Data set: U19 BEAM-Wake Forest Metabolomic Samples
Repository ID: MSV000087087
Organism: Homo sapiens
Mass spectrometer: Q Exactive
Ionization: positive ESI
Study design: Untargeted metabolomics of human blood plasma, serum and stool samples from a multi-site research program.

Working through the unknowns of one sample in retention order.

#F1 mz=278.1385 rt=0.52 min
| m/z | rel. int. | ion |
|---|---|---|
| 70.065 | 20 | C4H8N+ |
| 81.034 | 17 | C5H5O+ (C10H15NO3 lost) |
| 84.081 | 4 | C5H10N+ (C10H10O4 lost) |
| 87.044 | 2 | C4H7O2+ (C11H13NO2 lost) |
| 96.081 | 2 | C6H10N+ (C9H10O4 lost) |
| 101.060 | 2 | C5H9O2+ (C10H11NO2 lost) |
| 158.060 | 6 | C10H8NO+ (C5H12O3 lost) |
| 201.092 | 3 | C13H13O2+ (C2H7NO2 lost) |
| 218.118 | 3 | C13H16NO2+ (C2H4O2 lost) |
| 232.083 | 5 |  |
| 260.078 | 7 |  |
| 260.128 | 5 | C15H18NO3+ (H2O lost) |
| 262.107 | 2 | C14H16NO4+ (CH4 lost) |
| 278.139 | 100 | precursor |
-> Composition C15H20NO4+; not identified further. A better scan would help confirm this. Confidence 0.91.

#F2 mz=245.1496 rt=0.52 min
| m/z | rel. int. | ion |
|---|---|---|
| 86.096 | 17 | C5H12N+ (C6H9NO4 lost) |
| 87.055 | 15 | C3H7N2O+ (C8H14O3 lost) |
| 100.076 | 30 | C5H10NO+ (C6H11NO3 lost) |
| 101.060 | 18 | C5H9O2+ (C6H12N2O2 lost) |
| 115.050 | 12 | C4H7N2O2+ (C7H14O2 lost) |
| 118.086 | 18 | C5H12NO2+ (C6H9NO2 lost) |
| 141.103 | 23 | C7H13N2O+ (C4H8O3 lost) |
| 142.032 | 14 |  |
| 166.086 | 26 | C9H12NO2+ (C2H9NO2 lost) |
| 187.108 | 16 | C8H15N2O3+ (C3H6O lost) |
| 200.140 | 10 |  |
| 212.092 | 31 |  |
| 229.118 | 14 | C10H17N2O4+ (CH4 lost) |
| 245.150 | 100 | precursor |
-> Composition C11H21N2O4+; not identified further. Likely class: Carboxylic acids and derivatives. Confidence 0.99.

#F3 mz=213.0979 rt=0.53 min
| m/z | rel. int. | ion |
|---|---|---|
| 87.044 | 49 | C4H7O2+ (C4H6N4O lost) |
| 89.060 | 100 | C4H9O2+ (C4H4N4O lost) |
| 116.071 | 9 | C5H10NO2+ (C3H3N3O lost) |
| 126.055 | 71 | C6H8NO2+ (C2H5N3O lost) |
| 127.059 | 9 |  |
| 133.086 | 43 |  |
| 170.080 | 20 | C6H10N4O2+• |
| 177.102 | 14 |  |
| 185.104 | 58 | C7H13N4O2+ (CO lost) |
| 195.113 | 20 |  |
| 195.123 | 59 |  |
| 196.097 | 11 |  |
| 196.127 | 8 |  |
| 213.096 | 18 |  |
-> Tentatively CN(C=O)c1c(N)n(C)c(=O)n(C)c1=O (C8H12N4O3, [M+H]+). A better scan would help confirm this. Confidence 0.55.
Chance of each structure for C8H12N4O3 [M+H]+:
  0.55 CN(C=O)c1c(N)n(C)c(=O)n(C)c1=O
  0.45 not listed

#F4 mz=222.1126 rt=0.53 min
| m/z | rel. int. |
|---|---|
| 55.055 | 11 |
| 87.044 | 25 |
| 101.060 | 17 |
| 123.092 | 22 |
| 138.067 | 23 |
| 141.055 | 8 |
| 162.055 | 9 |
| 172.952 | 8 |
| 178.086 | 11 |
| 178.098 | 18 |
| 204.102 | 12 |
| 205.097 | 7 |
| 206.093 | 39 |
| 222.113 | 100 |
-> Composition C12H16NO3+; not identified further. A better scan would help confirm this.

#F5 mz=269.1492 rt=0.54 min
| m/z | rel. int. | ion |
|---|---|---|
| 55.055 | 7 | C4H7+ |
| 69.045 | 14 | C3H5N2+ |
| 70.065 | 4 | C4H8N+ (C9H13NO4 lost) |
| 81.034 | 3 | C5H5O+ (C8H16N2O3 lost) |
| 83.049 | 3 | C5H7O+ (C8H14N2O3 lost) |
| 101.060 | 11 | C5H9O2+ (C8H12N2O2 lost) |
| 126.128 | 5 | C8H16N+ (C5H5NO4 lost) |
| 168.066 | 5 | C8H10NO3+ (C5H11NO lost) |
| 169.097 | 21 | C8H13N2O2+ (C5H8O2 lost) |
| 179.155 | 3 | C11H19N2+ (C2H2O4 lost) |
| 250.119 | 3 |  |
| 252.123 | 6 | C13H18NO4+ (NH3 lost) |
| 253.118 | 3 | C12H17N2O4+ (CH4 lost) |
| 269.149 | 100 | precursor |
-> Tentative composition C13H21N2O4+. A better scan would help confirm this. Confidence 0.73.

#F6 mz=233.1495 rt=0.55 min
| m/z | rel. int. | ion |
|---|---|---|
| 56.050 | 10 | C3H6N+ (C7H15NO4 lost) |
| 58.066 | 4 | C3H8N+ (C7H13NO4 lost) |
| 74.060 | 100 | C3H8NO+ (C7H13NO3 lost) |
| 81.034 | 4 | C5H5O+ (C5H16N2O3 lost) |
| 86.097 | 26 | C5H12N+ (C5H9NO4 lost) |
| 101.071 | 5 | C4H9N2O+ (C6H12O3 lost) |
| 113.964 | 5 |  |
| 132.102 | 36 | C6H14NO2+ (C4H7NO2 lost) |
| 170.081 | 4 | C8H12NO3+ (C2H9NO lost) |
| 187.144 | 27 | C9H19N2O2+ (CH2O2 lost) |
| 193.931 | 12 |  |
| 211.941 | 5 |  |
| 215.139 | 6 | C10H19N2O3+ (H2O lost) |
| 233.149 | 14 | precursor |
-> C10H21N2O4+; most likely C10H20N2O4 as [M+H]+. No structure assigned. Likely class: Carboxylic acids and derivatives. Confidence 0.96.
Chance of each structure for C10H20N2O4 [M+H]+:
  0.30 Threonylleucine, CC(C)CC(NC(=O)C(N)C(C)O)C(=O)O
  0.10 Thr-Ile, CCC(C)C(NC(=O)C(N)C(C)O)C(=O)O
  0.60 not listed

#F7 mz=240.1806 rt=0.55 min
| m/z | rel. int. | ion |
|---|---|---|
| 87.044 | 6 | C4H7O2+ (C6H19NO3 lost) |
| 89.060 | 69 | C4H9O2+ (C6H17NO3 lost) |
| 101.060 | 7 | C5H9O2+ (C5H17NO3 lost) |
| 111.055 | 12 |  |
| 124.076 | 10 |  |
| 133.086 | 35 |  |
| 151.097 | 6 | C6H15O4+ (C4H11NO lost) |
| 177.112 | 7 | C8H17O4+ (C2H9NO lost) |
| 193.931 | 9 |  |
| 194.082 | 6 |  |
| 195.123 | 100 | C8H19O5+ (C2H7N lost) |
| 196.126 | 11 |  |
| 222.113 | 13 |  |
| 224.092 | 6 |  |
-> C10H26NO5+; most likely C10H22O5 as [M+NH4]+. No structure assigned. Likely class: Organooxygen compounds. Confidence 0.89.
Chance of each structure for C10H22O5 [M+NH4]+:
  0.43 3,6,9,12-Tetraoxatetradecan-1-ol, CCOCCOCCOCCOCCO
  0.57 not listed

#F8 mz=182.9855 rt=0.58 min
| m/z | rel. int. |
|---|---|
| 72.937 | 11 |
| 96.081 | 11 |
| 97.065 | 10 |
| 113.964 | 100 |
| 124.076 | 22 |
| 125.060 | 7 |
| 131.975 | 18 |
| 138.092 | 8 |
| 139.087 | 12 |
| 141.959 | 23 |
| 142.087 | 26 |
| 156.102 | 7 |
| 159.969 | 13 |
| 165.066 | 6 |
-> Reads as inorganic or metal-containing ion. Confidence 0.80.
